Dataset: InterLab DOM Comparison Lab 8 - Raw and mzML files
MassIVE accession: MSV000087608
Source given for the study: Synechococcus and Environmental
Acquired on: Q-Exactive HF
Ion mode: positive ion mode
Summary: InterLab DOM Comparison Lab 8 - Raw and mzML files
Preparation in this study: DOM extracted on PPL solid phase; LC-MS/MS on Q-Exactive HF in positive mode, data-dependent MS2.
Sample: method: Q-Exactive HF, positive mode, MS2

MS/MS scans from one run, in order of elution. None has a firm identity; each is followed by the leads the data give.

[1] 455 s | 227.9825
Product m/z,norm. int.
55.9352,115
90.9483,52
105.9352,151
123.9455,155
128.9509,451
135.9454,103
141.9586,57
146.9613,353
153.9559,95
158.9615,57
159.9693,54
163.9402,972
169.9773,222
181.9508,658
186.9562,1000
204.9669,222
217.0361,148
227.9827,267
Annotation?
Likely inorganic or metal-containing ion.

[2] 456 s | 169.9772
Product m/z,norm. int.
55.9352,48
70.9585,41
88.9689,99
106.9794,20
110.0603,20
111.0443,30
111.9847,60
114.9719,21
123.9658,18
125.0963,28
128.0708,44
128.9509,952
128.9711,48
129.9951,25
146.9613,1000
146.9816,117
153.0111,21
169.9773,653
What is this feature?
Likely inorganic or metal-containing ion.

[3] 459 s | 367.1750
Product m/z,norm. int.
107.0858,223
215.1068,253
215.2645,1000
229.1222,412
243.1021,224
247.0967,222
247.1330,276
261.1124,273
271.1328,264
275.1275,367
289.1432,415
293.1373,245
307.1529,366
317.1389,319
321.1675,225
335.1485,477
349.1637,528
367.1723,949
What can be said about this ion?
Low-mass fragments fit 107.0858 C8H11+.

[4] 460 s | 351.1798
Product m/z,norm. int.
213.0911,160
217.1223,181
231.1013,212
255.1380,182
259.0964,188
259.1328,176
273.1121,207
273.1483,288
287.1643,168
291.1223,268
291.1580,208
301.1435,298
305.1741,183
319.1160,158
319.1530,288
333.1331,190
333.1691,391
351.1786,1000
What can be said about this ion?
Mass differences fit H2O to 333.1691, CH2O2 to 305.1741, CH2O2 + H2O to 287.1643.

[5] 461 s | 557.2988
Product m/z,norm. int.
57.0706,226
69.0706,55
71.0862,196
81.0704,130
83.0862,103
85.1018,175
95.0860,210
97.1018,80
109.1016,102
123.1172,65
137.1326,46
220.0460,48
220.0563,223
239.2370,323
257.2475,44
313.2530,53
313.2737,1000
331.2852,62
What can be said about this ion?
Likely the lipid SQMG 16:0 (C25H48O11S, [M+H]+).
Peak assignments: m/z 57.0706 C4H9+; m/z 69.0706 C5H9+; m/z 71.0862 C5H11+; m/z 81.0704 C6H9+; m/z 83.0862 C6H11+; m/z 85.1018 C6H13+; m/z 95.0860 C7H11+; m/z 97.1018 C7H13+; m/z 109.1016 C8H13+; m/z 123.1172 C9H15+; m/z 137.1326 C10H17+; m/z 220.0563 C12H12O2S+•; m/z 239.2370 C16H31O+; m/z 257.2475 C16H33O2+; m/z 313.2530 C22H33O+; m/z 313.2737 C19H37O3+; m/z 331.2852 C19H39O4+

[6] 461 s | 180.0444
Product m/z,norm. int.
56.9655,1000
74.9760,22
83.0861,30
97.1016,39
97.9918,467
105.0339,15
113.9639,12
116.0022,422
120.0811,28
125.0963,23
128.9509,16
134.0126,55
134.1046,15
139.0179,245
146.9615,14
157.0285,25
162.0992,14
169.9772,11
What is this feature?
Probably not a sample metabolite as such: calcium adduct ion, CaC6H10N3O+.

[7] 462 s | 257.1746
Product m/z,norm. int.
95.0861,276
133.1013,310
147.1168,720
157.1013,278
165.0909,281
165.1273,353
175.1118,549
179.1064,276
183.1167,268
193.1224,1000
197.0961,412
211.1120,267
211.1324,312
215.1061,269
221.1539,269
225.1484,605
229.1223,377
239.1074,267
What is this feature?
Likely formula C14H24O4 ([M+H]+, ion C14H25O4+).
Peak assignments: m/z 95.0861 C7H11+ (loss of C7H14O4); m/z 133.1013 C10H13+ (loss of C4H12O4); m/z 147.1168 C11H15+ (loss of C3H10O4); m/z 157.1013 C12H13+ (loss of C2H12O4); m/z 165.1273 C11H17O+ (loss of C3H8O3); m/z 175.1118 C12H15O+ (loss of C2H10O3); m/z 179.1064 C11H15O2+ (loss of C3H10O2); m/z 193.1224 C12H17O2+ (loss of C2H8O2); m/z 211.1324 C12H19O3+ (loss of C2H6O); m/z 221.1539 C14H21O2+ (loss of 2 H2O); m/z 225.1484 C13H21O3+ (loss of CH4O)

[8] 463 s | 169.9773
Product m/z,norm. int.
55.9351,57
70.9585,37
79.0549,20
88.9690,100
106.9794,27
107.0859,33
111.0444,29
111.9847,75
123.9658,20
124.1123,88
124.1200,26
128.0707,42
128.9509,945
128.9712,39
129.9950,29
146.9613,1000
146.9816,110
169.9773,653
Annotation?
Likely inorganic or metal-containing ion.

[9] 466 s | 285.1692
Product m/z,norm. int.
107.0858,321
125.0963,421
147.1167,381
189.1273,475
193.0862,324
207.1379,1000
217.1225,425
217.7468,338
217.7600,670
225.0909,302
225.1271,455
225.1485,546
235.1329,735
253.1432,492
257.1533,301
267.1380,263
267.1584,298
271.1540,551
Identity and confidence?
Likely formula C15H24O5 ([M+H]+, ion C15H25O5+).
Possible structures for C15H24O5 [M+H]+ (probability): Dihydroartemisinin, CC1CCC2C(C)C(O)OC3OC4(C)CCC1C32OO4 0.09; CC1CCC2C(C)CCC3C(C)C(=O)OC(O1)C23OO 0.03; none of these 0.88
Peak assignments: m/z 107.0858 C8H11+ (loss of C7H14O5); m/z 125.0963 C8H13O+ (loss of C7H12O4); m/z 147.1167 C11H15+ (loss of C4H10O5); m/z 189.1273 C13H17O+ (loss of C2H8O4); m/z 207.1379 C13H19O2+ (loss of C2H6O3); m/z 217.1225 C14H17O2+ (loss of CH8O3); m/z 225.1485 C13H21O3+ (loss of C2H4O2); m/z 235.1329 C14H19O3+ (loss of CH6O2); m/z 253.1432 C14H21O4+ (loss of CH4O); m/z 271.1540 C14H23O5+ (loss of CH2)

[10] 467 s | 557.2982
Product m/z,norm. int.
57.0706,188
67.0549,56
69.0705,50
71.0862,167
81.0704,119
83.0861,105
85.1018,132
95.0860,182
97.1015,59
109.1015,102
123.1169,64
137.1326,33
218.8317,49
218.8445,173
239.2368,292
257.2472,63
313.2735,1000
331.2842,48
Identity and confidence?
Likely the lipid SQMG 16:0 (C25H48O11S, [M+H]+).
Peak assignments: m/z 57.0706 C4H9+; m/z 67.0549 C5H7+; m/z 69.0705 C5H9+; m/z 71.0862 C5H11+; m/z 81.0704 C6H9+; m/z 83.0861 C6H11+; m/z 85.1018 C6H13+; m/z 95.0860 C7H11+; m/z 97.1015 C7H13+; m/z 109.1015 C8H13+; m/z 123.1169 C9H15+; m/z 239.2368 C16H31O+; m/z 257.2472 C16H33O2+; m/z 313.2735 C19H37O3+; m/z 331.2842 C19H39O4+

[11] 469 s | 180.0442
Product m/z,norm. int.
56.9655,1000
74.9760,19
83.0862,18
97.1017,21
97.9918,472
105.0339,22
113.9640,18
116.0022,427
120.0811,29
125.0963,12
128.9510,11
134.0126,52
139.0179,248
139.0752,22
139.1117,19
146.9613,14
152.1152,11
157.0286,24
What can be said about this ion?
Probably not a sample metabolite as such: calcium adduct ion, CaC6H10N3O+.

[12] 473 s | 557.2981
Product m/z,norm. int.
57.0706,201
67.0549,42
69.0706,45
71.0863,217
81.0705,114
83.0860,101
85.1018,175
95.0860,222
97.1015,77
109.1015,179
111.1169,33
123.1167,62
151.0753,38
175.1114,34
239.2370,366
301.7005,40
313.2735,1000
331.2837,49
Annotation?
Likely the lipid SQMG 16:0 (C25H48O11S, [M+H]+).
Peak assignments: m/z 57.0706 C4H9+; m/z 67.0549 C5H7+; m/z 69.0706 C5H9+; m/z 71.0863 C5H11+; m/z 81.0705 C6H9+; m/z 83.0860 C6H11+; m/z 85.1018 C6H13+; m/z 95.0860 C7H11+; m/z 97.1015 C7H13+; m/z 109.1015 C8H13+; m/z 123.1167 C9H15+; m/z 239.2370 C16H31O+; m/z 313.2735 C19H37O3+

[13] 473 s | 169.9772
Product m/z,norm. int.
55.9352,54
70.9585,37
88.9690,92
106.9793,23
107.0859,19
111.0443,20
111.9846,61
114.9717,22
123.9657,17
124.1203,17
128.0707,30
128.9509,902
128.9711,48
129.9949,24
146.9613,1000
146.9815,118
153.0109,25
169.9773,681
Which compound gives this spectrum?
Likely inorganic or metal-containing ion.

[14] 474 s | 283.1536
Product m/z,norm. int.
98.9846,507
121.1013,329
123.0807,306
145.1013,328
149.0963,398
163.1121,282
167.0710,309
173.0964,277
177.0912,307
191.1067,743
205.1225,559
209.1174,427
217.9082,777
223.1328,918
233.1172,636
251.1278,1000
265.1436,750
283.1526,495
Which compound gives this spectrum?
Likely formula C15H22O5 ([M+H]+, ion C15H23O5+).
Peak assignments: m/z 121.1013 C9H13+ (loss of C6H10O5); m/z 123.0807 C8H11O+ (loss of C7H12O4); m/z 145.1013 C11H13+ (loss of C4H10O5); m/z 149.0963 C10H13O+ (loss of C5H10O4); m/z 163.1121 C11H15O+ (loss of C4H8O4); m/z 167.0710 C9H11O3+ (loss of C6H12O2); m/z 173.0964 C12H13O+ (loss of C3H10O4); m/z 177.0912 C11H13O2+ (loss of C4H10O3); m/z 191.1067 C12H15O2+ (loss of C3H8O3); m/z 205.1225 C13H17O2+ (loss of C2H6O3); m/z 209.1174 C12H17O3+ (loss of C3H6O2); m/z 223.1328 C13H19O3+ (loss of C2H4O2); m/z 233.1172 C14H17O3+ (loss of CH6O2); m/z 251.1278 C14H19O4+ (loss of CH4O); m/z 265.1436 C15H21O4+ (loss of H2O); m/z 283.1526 precursor

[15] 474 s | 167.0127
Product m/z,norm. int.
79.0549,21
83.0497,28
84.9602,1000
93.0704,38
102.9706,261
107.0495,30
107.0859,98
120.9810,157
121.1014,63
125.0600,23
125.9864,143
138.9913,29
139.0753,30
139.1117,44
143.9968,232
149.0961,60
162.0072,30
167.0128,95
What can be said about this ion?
Likely inorganic or metal-containing ion.

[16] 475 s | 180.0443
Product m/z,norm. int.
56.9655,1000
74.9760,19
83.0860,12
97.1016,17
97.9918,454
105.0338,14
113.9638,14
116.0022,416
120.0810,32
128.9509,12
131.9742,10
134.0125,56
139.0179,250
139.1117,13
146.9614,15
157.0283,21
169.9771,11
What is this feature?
Probably not a sample metabolite as such: calcium adduct ion, CaC6H10N3O+.

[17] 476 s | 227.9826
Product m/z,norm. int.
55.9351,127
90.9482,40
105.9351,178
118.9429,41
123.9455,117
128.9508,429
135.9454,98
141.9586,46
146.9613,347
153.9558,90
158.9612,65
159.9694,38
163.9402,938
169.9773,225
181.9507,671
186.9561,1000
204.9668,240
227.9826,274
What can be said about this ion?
Likely inorganic or metal-containing ion.

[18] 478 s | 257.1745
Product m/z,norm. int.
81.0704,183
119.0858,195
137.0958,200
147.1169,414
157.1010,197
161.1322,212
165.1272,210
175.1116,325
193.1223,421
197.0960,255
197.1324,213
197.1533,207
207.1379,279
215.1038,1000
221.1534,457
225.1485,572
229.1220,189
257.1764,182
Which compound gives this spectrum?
Likely formula C14H24O4 ([M+H]+, ion C14H25O4+).
Peak assignments: m/z 81.0704 C6H9+ (loss of C8H16O4); m/z 119.0858 C9H11+ (loss of C5H14O4); m/z 137.0958 C9H13O+ (loss of C5H12O3); m/z 147.1169 C11H15+ (loss of C3H10O4); m/z 157.1010 C12H13+ (loss of C2H12O4); m/z 161.1322 C12H17+ (loss of C2H8O4); m/z 165.1272 C11H17O+ (loss of C3H8O3); m/z 175.1116 C12H15O+ (loss of C2H10O3); m/z 193.1223 C12H17O2+ (loss of C2H8O2); m/z 197.1533 C12H21O2+ (loss of C2H4O2); m/z 207.1379 C13H19O2+ (loss of CH6O2); m/z 221.1534 C14H21O2+ (loss of 2 H2O); m/z 225.1485 C13H21O3+ (loss of CH4O); m/z 257.1764 precursor

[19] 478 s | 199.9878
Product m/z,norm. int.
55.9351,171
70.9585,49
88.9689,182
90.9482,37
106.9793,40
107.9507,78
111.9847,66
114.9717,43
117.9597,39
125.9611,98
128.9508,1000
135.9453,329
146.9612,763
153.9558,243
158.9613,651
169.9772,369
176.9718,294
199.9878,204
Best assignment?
Likely inorganic or metal-containing ion.

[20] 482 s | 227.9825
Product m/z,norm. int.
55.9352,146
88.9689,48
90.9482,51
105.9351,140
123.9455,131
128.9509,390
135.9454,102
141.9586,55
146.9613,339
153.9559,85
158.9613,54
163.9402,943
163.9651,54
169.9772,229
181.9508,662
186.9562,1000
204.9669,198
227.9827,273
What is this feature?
Likely inorganic or metal-containing ion.

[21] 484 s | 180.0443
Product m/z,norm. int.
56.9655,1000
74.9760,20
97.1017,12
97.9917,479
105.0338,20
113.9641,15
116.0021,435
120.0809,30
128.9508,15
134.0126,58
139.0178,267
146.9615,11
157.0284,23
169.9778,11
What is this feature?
Probably not a sample metabolite as such: calcium adduct ion, CaC6H10N3O+.

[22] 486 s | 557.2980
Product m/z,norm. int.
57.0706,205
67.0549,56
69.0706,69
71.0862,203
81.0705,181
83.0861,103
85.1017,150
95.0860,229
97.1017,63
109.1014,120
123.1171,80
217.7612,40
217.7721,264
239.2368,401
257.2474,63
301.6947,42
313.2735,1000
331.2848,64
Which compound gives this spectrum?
Likely the lipid SQMG 16:0 (C25H48O11S, [M+H]+).
Peak assignments: m/z 57.0706 C4H9+; m/z 67.0549 C5H7+; m/z 69.0706 C5H9+; m/z 71.0862 C5H11+; m/z 81.0705 C6H9+; m/z 83.0861 C6H11+; m/z 85.1017 C6H13+; m/z 95.0860 C7H11+; m/z 97.1017 C7H13+; m/z 109.1014 C8H13+; m/z 123.1171 C9H15+; m/z 239.2368 C16H31O+; m/z 257.2474 C16H33O2+; m/z 313.2735 C19H37O3+; m/z 331.2848 C19H39O4+

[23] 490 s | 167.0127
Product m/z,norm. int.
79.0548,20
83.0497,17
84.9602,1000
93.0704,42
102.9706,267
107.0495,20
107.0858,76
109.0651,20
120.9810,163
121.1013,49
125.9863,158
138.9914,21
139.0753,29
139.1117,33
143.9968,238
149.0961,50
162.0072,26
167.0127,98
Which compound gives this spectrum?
Likely inorganic or metal-containing ion.

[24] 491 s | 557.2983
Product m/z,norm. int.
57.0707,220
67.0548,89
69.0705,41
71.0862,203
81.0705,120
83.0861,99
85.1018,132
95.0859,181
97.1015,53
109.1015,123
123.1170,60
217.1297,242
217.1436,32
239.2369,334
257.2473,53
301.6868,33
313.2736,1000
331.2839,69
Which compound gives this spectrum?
Likely the lipid SQMG 16:0 (C25H48O11S, [M+H]+).
Peak assignments: m/z 57.0707 C4H9+; m/z 67.0548 C5H7+; m/z 69.0705 C5H9+; m/z 71.0862 C5H11+; m/z 81.0705 C6H9+; m/z 83.0861 C6H11+; m/z 85.1018 C6H13+; m/z 95.0859 C7H11+; m/z 97.1015 C7H13+; m/z 109.1015 C8H13+; m/z 123.1170 C9H15+; m/z 239.2369 C16H31O+; m/z 257.2473 C16H33O2+; m/z 313.2736 C19H37O3+

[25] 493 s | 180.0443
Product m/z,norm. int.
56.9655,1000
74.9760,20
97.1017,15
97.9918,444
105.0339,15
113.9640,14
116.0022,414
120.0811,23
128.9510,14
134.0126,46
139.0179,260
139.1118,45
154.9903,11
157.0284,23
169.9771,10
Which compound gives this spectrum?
Probably not a sample metabolite as such: calcium adduct ion, CaC6H10N3O+.
